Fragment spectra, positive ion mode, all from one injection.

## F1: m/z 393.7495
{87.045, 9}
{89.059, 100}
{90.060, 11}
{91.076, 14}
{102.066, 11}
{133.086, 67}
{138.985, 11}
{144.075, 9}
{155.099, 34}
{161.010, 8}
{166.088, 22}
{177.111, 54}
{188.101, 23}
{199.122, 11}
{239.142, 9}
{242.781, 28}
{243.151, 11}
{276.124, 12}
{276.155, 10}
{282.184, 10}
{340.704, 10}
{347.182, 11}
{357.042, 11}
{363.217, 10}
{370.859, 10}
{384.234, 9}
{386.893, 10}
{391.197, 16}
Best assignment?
Small ions: 133.086 C6H13O3+, 102.066 C3H8N3O+, 91.076 C4H11O2+, 89.059 C4H9O2+. Often a marker: 133.086 (polyethylene glycol unit), 89.059 (polyethylene glycol unit); isomers are possible. No formula scored well. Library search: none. RT 3.3 min.

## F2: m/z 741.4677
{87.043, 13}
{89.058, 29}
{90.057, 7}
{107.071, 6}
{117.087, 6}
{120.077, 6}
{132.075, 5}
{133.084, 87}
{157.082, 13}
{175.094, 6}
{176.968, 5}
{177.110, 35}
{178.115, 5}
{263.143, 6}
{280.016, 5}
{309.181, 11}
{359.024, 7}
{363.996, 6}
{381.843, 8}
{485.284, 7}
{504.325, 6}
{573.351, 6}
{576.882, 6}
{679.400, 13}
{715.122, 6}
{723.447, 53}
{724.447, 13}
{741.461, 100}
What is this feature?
Small ions: 107.071 C4H11O3+, 87.043 C4H7O2+. No formula scored well. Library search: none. RT 3.2 min.

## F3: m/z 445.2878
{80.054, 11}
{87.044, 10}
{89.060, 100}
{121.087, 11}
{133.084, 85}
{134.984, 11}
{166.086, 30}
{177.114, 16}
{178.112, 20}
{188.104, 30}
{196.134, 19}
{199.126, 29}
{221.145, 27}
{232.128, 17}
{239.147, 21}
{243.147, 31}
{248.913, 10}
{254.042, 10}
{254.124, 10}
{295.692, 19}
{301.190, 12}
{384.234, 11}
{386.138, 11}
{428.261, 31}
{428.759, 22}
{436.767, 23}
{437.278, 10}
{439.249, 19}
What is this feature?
Mass differences fit NH3 to 428.261. Small ions: 89.060 C4H9O2+, 87.044 C4H7O2+. Often a marker: 89.060 (polyethylene glycol unit); isomers are possible. No formula scored well. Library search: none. RT 3.4 min.

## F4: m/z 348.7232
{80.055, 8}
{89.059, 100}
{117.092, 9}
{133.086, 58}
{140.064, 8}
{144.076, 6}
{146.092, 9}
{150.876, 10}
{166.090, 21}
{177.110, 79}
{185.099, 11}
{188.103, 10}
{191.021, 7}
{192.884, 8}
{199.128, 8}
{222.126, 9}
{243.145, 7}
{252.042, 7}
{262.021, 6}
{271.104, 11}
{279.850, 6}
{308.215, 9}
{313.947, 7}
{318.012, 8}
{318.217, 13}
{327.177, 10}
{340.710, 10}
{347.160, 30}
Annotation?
Small ions: 146.092 C5H12N3O2+, 144.076 C5H10N3O2+, 117.092 C6H13O2+, 89.059 C4H9O2+. Often a marker: 89.059 (polyethylene glycol unit); isomers are possible. No formula scored well. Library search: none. RT 3.2 min.

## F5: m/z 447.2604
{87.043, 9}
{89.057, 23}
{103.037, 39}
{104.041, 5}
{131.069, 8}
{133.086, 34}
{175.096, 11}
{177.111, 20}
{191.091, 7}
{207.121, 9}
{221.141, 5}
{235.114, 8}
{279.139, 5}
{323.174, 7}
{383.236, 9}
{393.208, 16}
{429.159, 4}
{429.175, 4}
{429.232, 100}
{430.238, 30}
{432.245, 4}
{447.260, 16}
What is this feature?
Small ions: 133.086 C6H13O3+, 87.043 C4H7O2+. Often a marker: 133.086 (polyethylene glycol unit); isomers are possible. No formula scored well. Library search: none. RT 2.7 min.

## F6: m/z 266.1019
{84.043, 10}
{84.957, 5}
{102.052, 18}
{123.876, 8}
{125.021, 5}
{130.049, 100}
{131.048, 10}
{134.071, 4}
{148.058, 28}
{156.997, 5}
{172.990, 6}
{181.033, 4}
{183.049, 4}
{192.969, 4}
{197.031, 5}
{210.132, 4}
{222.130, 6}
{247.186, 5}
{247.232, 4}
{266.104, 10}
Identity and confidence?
[M+H]+ of C13H15NO5, probably N-Phenylacetylglutamic acid, O=C(O)CCC(NC(=O)Cc1ccccc1)C(=O)O. Likely class: Carboxylic acids and derivatives. A better scan would help confirm this. RT 2.7 min.
Peak assignments: 84.043 C4H6NO+ loss of C9H10O4; 130.049 C5H8NO3+ loss of C8H8O2; 266.104 C13H16NO5+ precursor
Candidates for C13H15NO5 [M+H]+, with the chance of each: 0.73 N-Phenylacetylglutamic acid, O=C(O)CCC(NC(=O)Cc1ccccc1)C(=O)O; 0.27 something else

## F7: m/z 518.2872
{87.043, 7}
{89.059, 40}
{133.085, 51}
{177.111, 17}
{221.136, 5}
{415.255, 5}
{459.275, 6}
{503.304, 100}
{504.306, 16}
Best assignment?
Small ions: 89.059 C4H9O2+, 87.043 C4H7O2+. Often a marker: 89.059 (polyethylene glycol unit); isomers are possible. No formula scored well. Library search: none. RT 2.9 min.

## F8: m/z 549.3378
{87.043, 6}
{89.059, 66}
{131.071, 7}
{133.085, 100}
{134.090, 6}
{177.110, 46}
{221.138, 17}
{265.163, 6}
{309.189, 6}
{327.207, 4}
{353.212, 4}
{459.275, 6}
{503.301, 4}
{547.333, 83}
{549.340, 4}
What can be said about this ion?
Small ions: 131.071 C6H11O3+, 89.059 C4H9O2+. Often a marker: 89.059 (polyethylene glycol unit); isomers are possible. No formula scored well. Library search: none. RT 3.0 min.

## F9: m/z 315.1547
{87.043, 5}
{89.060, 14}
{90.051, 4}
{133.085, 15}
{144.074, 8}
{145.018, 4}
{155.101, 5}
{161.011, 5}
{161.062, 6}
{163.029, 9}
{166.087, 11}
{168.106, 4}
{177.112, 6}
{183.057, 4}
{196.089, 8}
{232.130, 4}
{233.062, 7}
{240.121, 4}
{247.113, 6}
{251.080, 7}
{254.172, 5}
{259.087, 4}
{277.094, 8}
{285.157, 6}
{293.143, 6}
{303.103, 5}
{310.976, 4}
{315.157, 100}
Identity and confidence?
Mass differences fit C2H5NO2 to 240.121. Small ions: 89.060 C4H9O2+, 87.043 C4H7O2+. Often a marker: 89.060 (polyethylene glycol unit); isomers are possible. No formula scored well. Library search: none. RT 3.1 min.

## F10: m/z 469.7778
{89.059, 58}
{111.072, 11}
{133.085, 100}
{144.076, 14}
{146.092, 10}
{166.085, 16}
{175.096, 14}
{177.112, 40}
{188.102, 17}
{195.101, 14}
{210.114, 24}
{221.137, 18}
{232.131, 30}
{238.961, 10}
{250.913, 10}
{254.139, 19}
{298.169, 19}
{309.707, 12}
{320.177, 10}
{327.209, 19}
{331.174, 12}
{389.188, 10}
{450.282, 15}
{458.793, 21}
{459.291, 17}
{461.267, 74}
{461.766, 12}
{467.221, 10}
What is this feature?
Small ions: 144.076 C5H10N3O2+, 89.059 C4H9O2+. Often a marker: 89.059 (polyethylene glycol unit); isomers are possible. No formula scored well. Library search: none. RT 3.5 min.

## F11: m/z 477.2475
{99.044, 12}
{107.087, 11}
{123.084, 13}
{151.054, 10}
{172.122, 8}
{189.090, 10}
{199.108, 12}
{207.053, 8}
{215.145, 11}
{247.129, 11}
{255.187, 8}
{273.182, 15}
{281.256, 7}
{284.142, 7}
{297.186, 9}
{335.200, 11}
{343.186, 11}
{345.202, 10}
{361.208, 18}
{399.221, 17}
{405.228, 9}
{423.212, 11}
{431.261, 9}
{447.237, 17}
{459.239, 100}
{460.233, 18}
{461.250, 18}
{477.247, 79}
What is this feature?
Best ion formula, uncertain: C26H37O8+. RT 3.4 min.

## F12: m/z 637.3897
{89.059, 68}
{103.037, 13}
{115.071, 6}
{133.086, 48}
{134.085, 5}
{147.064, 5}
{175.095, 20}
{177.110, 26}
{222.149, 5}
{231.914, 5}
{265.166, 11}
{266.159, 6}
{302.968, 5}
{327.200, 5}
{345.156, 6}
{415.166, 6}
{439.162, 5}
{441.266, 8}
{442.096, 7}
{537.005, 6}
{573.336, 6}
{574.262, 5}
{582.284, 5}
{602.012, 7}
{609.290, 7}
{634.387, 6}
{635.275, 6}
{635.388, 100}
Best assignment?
Best ion formula, uncertain: C33H58NaO10+. The call may need more than this one scan. RT 3.1 min.

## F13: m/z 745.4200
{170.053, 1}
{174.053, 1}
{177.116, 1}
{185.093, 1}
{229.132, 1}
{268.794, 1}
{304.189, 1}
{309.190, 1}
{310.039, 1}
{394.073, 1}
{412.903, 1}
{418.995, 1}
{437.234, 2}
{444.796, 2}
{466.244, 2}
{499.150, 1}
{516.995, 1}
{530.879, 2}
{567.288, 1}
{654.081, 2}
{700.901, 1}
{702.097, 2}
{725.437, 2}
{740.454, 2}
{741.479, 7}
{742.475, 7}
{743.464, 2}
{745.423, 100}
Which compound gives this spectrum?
Best ion formula, uncertain: C32H66NaO17+. A better scan would help confirm this. RT 3.2 min.

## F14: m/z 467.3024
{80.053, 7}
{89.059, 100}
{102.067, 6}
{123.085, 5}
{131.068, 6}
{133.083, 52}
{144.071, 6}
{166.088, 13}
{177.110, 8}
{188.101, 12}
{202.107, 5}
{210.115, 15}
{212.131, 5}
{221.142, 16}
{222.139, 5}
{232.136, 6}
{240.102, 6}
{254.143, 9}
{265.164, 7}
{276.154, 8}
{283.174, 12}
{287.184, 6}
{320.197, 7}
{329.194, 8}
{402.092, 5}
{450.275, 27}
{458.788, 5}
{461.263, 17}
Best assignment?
Best ion formula, uncertain: C26H43O7+. A better scan would help confirm this. RT 3.4 min.

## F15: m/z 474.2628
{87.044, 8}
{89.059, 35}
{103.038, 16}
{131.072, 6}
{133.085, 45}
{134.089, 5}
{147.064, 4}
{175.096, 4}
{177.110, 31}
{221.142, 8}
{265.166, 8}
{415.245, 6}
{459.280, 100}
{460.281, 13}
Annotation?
Small ions: 103.038 C4H7O3+, 89.059 C4H9O2+, 87.044 C4H7O2+. Often a marker: 89.059 (polyethylene glycol unit); isomers are possible. No formula scored well. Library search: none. RT 2.8 min.

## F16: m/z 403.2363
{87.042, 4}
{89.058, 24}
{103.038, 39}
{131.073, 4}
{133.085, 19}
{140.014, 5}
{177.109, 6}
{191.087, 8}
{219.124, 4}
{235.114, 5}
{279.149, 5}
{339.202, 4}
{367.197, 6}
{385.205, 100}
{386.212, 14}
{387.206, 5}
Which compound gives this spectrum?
Probably not a sample metabolite as such: magnesium adduct ion, MgC14H36N4O6Na+. RT 2.6 min.

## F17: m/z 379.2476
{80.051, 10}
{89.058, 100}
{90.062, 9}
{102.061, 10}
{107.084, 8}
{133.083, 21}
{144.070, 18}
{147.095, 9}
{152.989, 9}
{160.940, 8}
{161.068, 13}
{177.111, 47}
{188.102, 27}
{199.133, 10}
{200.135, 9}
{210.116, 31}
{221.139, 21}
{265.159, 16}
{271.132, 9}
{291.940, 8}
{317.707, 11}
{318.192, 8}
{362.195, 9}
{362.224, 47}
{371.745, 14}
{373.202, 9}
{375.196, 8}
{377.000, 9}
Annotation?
Best ion formula, uncertain: C22H35O5+. A better scan would help confirm this. Some main peaks are unassigned, so the spectrum may be mixed. RT 3.2 min.

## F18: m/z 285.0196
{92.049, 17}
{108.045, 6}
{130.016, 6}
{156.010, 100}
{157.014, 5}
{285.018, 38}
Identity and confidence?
[M+H]+ of C10H9ClN4O2S, probably Sulfachloropyridazine, Nc1ccc(S(=O)(=O)Nc2ccc(Cl)nn2)cc1. Likely class: Benzene and substituted derivatives. RT 2.9 min.
Peak assignments: 92.049 C6H6N+ (*c1ccc(N)cc1); 108.045 C6H6NO+ loss of C4H4ClN3OS; 130.016 C4H5ClN3+ (*Nc1ccc(Cl)nn1); 156.010 C4H4N4OS+•; 285.018 C10H10ClN4O2S+ precursor
Candidates for C10H9ClN4O2S [M+H]+, with the chance of each: 0.89 Sulfachloropyridazine, Nc1ccc(S(=O)(=O)Nc2ccc(Cl)nn2)cc1; 0.04 Sulfaclozine, Nc1ccc(S(=O)(=O)Nc2cncc(Cl)n2)cc1; 0.07 something else

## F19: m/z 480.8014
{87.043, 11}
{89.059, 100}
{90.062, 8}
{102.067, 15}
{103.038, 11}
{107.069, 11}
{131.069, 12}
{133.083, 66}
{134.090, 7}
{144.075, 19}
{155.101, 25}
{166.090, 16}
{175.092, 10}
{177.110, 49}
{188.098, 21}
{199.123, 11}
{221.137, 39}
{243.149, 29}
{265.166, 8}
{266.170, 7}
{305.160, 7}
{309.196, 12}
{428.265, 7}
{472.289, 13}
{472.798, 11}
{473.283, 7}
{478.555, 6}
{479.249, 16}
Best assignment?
Small ions: 107.069 C4H11O3+, 103.038 C4H7O3+, 89.059 C4H9O2+, 87.043 C4H7O2+. Often a marker: 89.059 (polyethylene glycol unit); isomers are possible. No formula scored well. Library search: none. RT 3.5 min.

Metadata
Organism or sample type: Homo sapiens
Instrument: maXis impact HD
Extract: 90% ethanol-water
Material: stool (fecal swab)
Method: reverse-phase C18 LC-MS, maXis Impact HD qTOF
Title: American Gut Phase 1 - Metabolomics
MassIVE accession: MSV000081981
